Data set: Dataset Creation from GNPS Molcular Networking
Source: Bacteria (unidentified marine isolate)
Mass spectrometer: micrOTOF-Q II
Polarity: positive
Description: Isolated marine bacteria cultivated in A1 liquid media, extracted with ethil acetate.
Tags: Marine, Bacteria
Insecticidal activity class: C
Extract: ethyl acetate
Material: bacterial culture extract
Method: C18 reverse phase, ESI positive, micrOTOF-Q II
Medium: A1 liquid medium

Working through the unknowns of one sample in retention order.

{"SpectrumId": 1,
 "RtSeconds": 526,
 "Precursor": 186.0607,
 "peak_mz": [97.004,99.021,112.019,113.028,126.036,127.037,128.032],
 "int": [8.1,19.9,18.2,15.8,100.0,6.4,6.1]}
C8H12NO2S+; most likely C8H11NO2S as [M+H]+. No structure assigned.
Structure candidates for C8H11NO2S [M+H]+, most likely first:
- CC(=O)OCCc1scnc1C, p=0.49
- other, p=0.51

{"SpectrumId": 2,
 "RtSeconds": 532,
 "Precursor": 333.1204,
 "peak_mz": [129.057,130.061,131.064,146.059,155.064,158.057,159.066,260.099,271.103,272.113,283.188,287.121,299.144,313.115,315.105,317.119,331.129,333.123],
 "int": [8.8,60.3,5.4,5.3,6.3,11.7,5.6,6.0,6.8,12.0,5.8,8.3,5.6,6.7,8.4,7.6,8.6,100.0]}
Mass differences fit H2O to 315.105. C18H18N2NaO3+; most likely C18H18N2O3 as [M+Na]+. No structure assigned. This ion alone may not settle the call.

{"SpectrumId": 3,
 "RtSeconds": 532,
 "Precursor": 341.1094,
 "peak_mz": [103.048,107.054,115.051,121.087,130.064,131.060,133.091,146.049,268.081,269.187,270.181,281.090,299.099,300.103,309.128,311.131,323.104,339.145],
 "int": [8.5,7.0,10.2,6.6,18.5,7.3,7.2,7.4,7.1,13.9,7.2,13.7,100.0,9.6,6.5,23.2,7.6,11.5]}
Mass differences fit C2H2O to 299.099. Fragments with one fitting formula: 103.048 C3H7N2O2+.

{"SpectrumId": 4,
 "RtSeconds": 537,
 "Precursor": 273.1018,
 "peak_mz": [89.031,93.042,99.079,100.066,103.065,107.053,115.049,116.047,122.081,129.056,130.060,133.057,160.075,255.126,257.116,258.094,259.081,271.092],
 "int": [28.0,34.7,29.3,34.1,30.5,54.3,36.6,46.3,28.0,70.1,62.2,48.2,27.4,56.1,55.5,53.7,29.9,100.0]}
Unknown.

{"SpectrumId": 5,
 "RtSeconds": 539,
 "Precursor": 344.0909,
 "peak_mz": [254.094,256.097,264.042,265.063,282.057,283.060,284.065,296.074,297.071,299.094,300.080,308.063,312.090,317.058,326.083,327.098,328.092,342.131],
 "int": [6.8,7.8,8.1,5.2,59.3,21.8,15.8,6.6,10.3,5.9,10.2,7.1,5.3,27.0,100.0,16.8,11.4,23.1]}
Formula candidates: C18H15FNO5+ 0.12.

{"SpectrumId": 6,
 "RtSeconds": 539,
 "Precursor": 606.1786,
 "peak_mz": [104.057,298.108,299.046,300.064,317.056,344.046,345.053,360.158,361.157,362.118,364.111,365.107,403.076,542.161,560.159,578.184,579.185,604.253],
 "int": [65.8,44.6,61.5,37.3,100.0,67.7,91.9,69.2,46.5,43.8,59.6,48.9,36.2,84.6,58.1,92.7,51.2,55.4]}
Mass differences fit CO to 578.184, CH2O2 + H2O to 542.161.

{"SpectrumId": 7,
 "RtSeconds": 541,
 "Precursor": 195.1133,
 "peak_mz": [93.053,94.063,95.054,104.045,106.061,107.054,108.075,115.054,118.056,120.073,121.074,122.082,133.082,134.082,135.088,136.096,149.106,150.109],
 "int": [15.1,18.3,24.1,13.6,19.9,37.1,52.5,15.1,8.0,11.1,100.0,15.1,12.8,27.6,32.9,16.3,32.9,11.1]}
Mass differences fit CH2O2 to 149.106.

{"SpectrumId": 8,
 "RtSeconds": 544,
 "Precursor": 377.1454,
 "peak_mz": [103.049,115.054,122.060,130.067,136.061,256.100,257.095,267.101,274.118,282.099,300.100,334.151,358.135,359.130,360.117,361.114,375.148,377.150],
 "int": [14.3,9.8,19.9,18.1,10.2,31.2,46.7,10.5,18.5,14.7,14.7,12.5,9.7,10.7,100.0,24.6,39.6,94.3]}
Mass differences fit NH3 to 360.117, H2O to 359.130.
